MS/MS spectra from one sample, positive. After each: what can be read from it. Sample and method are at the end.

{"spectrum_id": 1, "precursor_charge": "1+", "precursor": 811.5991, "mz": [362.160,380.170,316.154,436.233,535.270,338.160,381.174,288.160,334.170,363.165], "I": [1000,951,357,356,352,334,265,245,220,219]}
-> Formula: undetermined. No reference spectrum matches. Retention time: 384 s.

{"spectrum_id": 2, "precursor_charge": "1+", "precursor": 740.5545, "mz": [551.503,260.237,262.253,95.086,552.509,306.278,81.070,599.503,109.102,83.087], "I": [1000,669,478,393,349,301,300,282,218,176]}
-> Small ions: 109.102 C8H13+, 95.086 C7H11+, 83.087 C6H11+, 81.070 C6H9+. Candidate ion formulas, none certain: C42H79NO7P+ 0.22. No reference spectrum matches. Retention time: 385 s.

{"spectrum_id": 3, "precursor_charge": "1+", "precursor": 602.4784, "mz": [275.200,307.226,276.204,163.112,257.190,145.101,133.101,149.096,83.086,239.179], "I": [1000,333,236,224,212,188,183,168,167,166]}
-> Tentative composition C37H64NO5+. (p = 0.56). Retention time: 385 s.
Peak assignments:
  307.226 C19H31O3+
  275.200 C18H27O2+
  257.190 C18H25O+
  239.179 C18H23+
  163.112 C11H15O+
  149.096 C10H13O+
  145.101 C11H13+
  133.101 C10H13+
  83.086 C6H11+

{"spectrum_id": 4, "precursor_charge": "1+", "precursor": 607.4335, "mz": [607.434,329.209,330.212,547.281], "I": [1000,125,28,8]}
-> Tentative composition C37H60NaO5+. Retention time: 385 s.
Peak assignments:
  607.434 C37H60NaO5+ (precursor)
  329.209 C19H30NaO3+

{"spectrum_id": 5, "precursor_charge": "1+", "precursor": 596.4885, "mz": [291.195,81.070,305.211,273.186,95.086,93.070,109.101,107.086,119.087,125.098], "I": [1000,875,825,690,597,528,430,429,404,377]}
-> Small ions: 109.101 C8H13+, 107.086 C8H11+, 95.086 C7H11+, 93.070 C7H9+, 81.070 C6H9+. Formula: undetermined. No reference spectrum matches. Retention time: 386 s.

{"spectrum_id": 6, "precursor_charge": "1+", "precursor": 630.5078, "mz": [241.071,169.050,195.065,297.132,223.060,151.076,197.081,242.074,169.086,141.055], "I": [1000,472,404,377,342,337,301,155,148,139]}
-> Tentative composition C39H68NO5+. A better scan would help confirm this. (p = 0.72). Retention time: 387 s.
Peak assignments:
  223.060 C11H11O5+
  197.081 C10H13O4+
  195.065 C10H11O4+
  169.086 C9H13O3+
  169.050 C8H9O4+
  151.076 C9H11O2+
  141.055 C7H9O3+

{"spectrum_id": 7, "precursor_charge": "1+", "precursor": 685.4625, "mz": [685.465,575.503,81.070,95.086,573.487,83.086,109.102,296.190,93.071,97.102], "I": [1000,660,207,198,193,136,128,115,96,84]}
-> Small ions: 97.102 C7H13+, 95.086 C7H11+, 93.071 C7H9+, 83.086 C6H11+, 81.070 C6H9+. Formula: undetermined. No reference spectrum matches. Retention time: 388 s.

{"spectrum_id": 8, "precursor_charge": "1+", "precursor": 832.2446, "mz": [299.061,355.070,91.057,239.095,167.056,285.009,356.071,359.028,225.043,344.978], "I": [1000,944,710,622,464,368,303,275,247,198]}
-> Likely siloxane background ion. (p = 0.95). Retention time: 389 s.

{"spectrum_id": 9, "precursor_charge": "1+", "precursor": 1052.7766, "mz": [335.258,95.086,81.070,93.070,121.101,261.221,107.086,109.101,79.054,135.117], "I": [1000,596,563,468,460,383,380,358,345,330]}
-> Small ions: 135.117 C10H15+, 121.101 C9H13+, 109.101 C8H13+, 107.086 C8H11+, 95.086 C7H11+, 93.070 C7H9+, 81.070 C6H9+, 79.054 C6H7+. Formula: undetermined. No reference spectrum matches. Retention time: 390 s.

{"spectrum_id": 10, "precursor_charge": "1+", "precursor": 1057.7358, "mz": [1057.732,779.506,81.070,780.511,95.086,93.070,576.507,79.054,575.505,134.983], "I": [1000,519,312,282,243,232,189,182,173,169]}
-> Small ions: 95.086 C7H11+, 93.070 C7H9+, 81.070 C6H9+, 79.054 C6H7+. Formula: undetermined. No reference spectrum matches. Retention time: 390 s.

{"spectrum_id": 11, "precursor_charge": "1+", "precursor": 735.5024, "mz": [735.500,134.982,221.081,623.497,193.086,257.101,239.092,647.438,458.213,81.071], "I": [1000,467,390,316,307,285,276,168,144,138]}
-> Small ions: 81.071 C6H9+. Formula: undetermined. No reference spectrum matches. Retention time: 391 s.

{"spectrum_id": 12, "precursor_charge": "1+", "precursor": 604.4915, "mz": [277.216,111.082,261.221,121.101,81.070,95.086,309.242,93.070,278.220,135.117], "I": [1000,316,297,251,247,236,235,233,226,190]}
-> Ion C37H66NO5+, likely [M+NH4]+ of C37H62O5; structure open. A better scan would help confirm this. (p = 0.72). Retention time: 392 s.
Peak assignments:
  309.242 C19H33O3+
  277.216 C18H29O2+
  261.221 C18H29O+
  135.117 C10H15+
  121.101 C9H13+
  95.086 C7H11+
  93.070 C7H9+
  81.070 C6H9+

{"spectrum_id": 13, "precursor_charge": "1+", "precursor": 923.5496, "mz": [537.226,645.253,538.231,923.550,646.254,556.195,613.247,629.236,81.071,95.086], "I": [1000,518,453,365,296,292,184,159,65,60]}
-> Small ions: 95.086 C7H11+, 81.071 C6H9+. Formula: undetermined. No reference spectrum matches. Retention time: 393 s.

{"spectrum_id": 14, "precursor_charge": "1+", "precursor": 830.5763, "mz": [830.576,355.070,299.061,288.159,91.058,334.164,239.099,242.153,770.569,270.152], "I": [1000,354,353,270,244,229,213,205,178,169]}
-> Formula: undetermined. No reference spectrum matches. Retention time: 394 s.

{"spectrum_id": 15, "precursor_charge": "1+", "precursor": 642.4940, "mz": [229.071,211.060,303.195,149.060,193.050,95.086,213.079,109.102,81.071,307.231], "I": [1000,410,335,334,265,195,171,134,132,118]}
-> Ion C36H68NO8+, likely [M+NH4]+ of C36H64O8; structure open. A better scan would help confirm this. (p = 0.74). Retention time: 395 s.
Peak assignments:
  307.231 C22H29N+•
  303.195 C19H27O3+
  229.071 C10H13O6+
  213.079 C13H11NO2+•
  211.060 C10H11O5+
  193.050 C10H9O4+
  149.060 C9H9O2+
  95.086 C7H11+
  81.071 C6H9+

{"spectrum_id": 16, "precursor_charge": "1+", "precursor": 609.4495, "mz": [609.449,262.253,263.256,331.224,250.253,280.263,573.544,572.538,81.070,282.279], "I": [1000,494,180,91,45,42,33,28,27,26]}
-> Tentative composition C37H62NaO5+. This ion alone may not settle the call. Retention time: 395 s.

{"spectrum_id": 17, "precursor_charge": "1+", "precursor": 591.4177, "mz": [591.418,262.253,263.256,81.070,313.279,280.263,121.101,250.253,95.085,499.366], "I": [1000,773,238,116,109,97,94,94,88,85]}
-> The ion is C40H56NaO2+. This ion alone may not settle the call. Some main peaks are unassigned, so the spectrum may be mixed. Retention time: 395 s.

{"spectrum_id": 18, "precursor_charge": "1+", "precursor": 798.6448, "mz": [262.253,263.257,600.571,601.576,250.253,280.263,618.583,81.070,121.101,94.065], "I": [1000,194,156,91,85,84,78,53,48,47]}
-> A weak lead: HexCer 40:2;O3, C46H87NO9, [M+H]+. (p = 0.50). Retention time: 395 s.
Peak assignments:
  618.583 C40H76NO3+
  601.576 C37H77O5+
  600.571 C40H74NO2+
  280.263 C18H34NO+
  262.253 C18H32N+
  250.253 C17H32N+
  121.101 C9H13+
  94.065 C6H8N+
  81.070 C6H9+

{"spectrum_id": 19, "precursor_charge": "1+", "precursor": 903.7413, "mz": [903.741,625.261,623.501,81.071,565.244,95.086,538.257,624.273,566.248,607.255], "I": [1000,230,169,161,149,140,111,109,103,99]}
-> Tentative composition C57H100NaO6+. Retention time: 395 s.

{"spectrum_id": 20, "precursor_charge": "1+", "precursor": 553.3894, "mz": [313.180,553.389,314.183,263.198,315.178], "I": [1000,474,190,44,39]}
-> Ion C30H58NaO5S+, likely [M+Na]+ of C30H58O5S; structure open. (p = 0.71). Retention time: 396 s.
Chance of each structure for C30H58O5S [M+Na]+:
  37% Didodecyl 3,3'-sulphinylbispropionate, CCCCCCCCCCCCOC(=O)CC[S+]([O-])CCC(=O)OCCCCCCCCCCCC
  63% none of these
Peak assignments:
  553.389 C30H58NaO5S+ (precursor)
  313.180 C15H30NaO3S+
  263.198 C15H28NaO2+

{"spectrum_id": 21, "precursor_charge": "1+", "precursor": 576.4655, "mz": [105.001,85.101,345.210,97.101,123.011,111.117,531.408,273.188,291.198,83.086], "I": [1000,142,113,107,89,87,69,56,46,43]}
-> Ion C32H66NO5S+, likely [M+NH4]+ of C32H62O5S; structure open. Likely class: Carboxylic acids and derivatives. (p = 0.81). Retention time: 396 s.
Chance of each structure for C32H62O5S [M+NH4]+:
  19% CCCCCCCCCCCCCCOC(=O)CCS(=O)CCC(=O)OCCCCCCCCCCCC (in silico)
  81% none of these
Peak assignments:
  531.408 C30H59O5S+
  291.198 C15H31O3S+
  273.188 C15H29O2S+
  123.011 C3H7O3S+
  111.117 C8H15+
  105.001 C3H5O2S+
  97.101 C7H13+
  85.101 C6H13+
  83.086 C6H11+

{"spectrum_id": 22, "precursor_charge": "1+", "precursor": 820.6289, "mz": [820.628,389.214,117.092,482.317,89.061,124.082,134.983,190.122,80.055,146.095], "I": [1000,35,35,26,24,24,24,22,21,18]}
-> Likely the lipid HexCer 40:2;O3 (C46H87NO9, [M+Na]+). This ion alone may not settle the call. (p = 0.90). Retention time: 396 s.
Peak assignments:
  820.628 C46H87NNaO9+ (precursor)
  190.122 C12H16NO+
  146.095 C8H13NNa+

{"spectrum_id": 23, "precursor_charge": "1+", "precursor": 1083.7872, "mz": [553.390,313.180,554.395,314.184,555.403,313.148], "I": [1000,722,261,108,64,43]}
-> The ion is C60H116NaO10S2+. This ion alone may not settle the call. Some main peaks are unassigned, so the spectrum may be mixed. Retention time: 397 s.

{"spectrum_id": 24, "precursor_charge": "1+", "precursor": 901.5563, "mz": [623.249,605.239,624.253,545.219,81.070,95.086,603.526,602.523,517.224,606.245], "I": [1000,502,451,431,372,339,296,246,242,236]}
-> Small ions: 95.086 C7H11+, 81.070 C6H9+. Formula: undetermined. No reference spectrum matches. Retention time: 397 s.

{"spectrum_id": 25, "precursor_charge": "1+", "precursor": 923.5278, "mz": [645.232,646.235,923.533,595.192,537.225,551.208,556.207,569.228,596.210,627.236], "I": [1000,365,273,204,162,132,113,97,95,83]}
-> Ion C55H72N4NaO7+, likely [M+Na]+ of C55H72N4O7; structure open. This ion alone may not settle the call. (p = 0.80). Retention time: 399 s.
Peak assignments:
  923.533 C55H72N4NaO7+ (precursor)
  595.192 C34H28N4NaO5+

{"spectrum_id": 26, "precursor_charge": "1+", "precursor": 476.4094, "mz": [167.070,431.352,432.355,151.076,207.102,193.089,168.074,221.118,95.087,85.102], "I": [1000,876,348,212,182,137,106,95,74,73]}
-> Tentative composition C30H54NO3+. The call may need more than this one scan. (p = 0.55). Retention time: 399 s.
Peak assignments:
  431.352 C28H47O3+
  221.118 C13H17O3+
  207.102 C12H15O3+
  167.070 C9H11O3+
  151.076 C9H11O2+
  95.087 C7H11+
  85.102 C6H13+

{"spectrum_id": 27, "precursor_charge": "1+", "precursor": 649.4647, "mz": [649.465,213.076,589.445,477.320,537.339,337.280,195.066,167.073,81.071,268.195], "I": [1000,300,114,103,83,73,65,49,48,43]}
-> Ion C36H66NaO8+, likely [M+Na]+ of C36H66O8; structure open. Likely class: Carboxylic acids and derivatives. A better scan would help confirm this. (p = 0.87). Retention time: 400 s.
Peak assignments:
  649.465 C36H66NaO8+ (precursor)
  589.445 C34H62NaO6+
  537.339 C28H50NaO8+
  477.320 C26H46NaO6+
  213.076 C10H13O5+
  195.066 C10H11O4+
  81.071 C6H9+

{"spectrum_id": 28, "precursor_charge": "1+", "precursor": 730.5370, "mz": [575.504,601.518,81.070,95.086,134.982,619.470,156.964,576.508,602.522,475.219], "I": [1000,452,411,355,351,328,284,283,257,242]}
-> Tentative composition C40H77NO8P+. Likely class: Glycerophospholipids. A better scan would help confirm this. (p = 0.89). Retention time: 400 s.
Peak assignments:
  619.470 C34H68O7P+
  601.518 C39H69O4+
  575.504 C37H67O4+
  95.086 C7H11+
  81.070 C6H9+

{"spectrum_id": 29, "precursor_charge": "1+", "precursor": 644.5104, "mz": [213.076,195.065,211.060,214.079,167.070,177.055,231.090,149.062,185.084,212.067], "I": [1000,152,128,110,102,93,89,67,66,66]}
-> Ion C36H70NO8+, likely [M+NH4]+ of C36H66O8; structure open. (p = 0.76). Retention time: 401 s.
Peak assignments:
  213.076 C10H13O5+
  211.060 C10H11O5+
  195.065 C10H11O4+
  177.055 C10H9O3+
  167.070 C9H11O3+

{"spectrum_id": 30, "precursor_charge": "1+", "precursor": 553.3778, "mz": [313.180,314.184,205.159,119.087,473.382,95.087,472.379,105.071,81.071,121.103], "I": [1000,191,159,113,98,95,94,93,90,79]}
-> Small ions: 105.071 C8H9+, 95.087 C7H11+, 81.071 C6H9+. Formula: undetermined. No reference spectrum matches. Retention time: 401 s.

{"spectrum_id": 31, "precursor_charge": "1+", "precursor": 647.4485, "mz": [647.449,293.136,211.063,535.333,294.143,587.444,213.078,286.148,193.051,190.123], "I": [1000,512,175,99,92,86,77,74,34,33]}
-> Ion C36H64NaO8+, likely [M+Na]+ of C36H64O8; structure open. A better scan would help confirm this. (p = 0.80). Retention time: 401 s.
Peak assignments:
  647.449 C36H64NaO8+ (precursor)
  293.136 C14H22NaO5+

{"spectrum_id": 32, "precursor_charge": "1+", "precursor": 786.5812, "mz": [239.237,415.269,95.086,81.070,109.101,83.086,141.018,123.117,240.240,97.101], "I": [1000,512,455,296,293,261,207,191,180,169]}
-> Small ions: 123.117 C9H15+, 109.101 C8H13+, 97.101 C7H13+, 95.086 C7H11+, 83.086 C6H11+, 81.070 C6H9+. Formula: undetermined. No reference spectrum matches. Retention time: 402 s.

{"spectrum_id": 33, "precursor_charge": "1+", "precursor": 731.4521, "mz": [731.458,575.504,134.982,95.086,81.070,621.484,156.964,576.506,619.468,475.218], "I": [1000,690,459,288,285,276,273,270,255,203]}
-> Small ions: 95.086 C7H11+, 81.070 C6H9+. Formula: undetermined. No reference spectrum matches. Retention time: 403 s.

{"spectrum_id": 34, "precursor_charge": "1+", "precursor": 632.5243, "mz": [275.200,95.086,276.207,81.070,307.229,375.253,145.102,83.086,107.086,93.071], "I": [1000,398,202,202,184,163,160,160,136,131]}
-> Tentative composition C39H70NO5+. (p = 0.61). Retention time: 403 s.
Peak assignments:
  375.253 C23H35O4+
  307.229 C19H31O3+
  276.207 C18H28O2+•
  275.200 C18H27O2+
  145.102 C11H13+
  107.086 C8H11+
  95.086 C7H11+
  93.071 C7H9+
  83.086 C6H11+
  81.070 C6H9+

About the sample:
Organism or sample type: Zea mays
Acquired on: Q-Exactive
Preparation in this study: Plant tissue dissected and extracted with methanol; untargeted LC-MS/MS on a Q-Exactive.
Material: corn plant tissue
Treatment: untreated control
Extract: methanol
Data set: Corn-Bacillus Interaction V
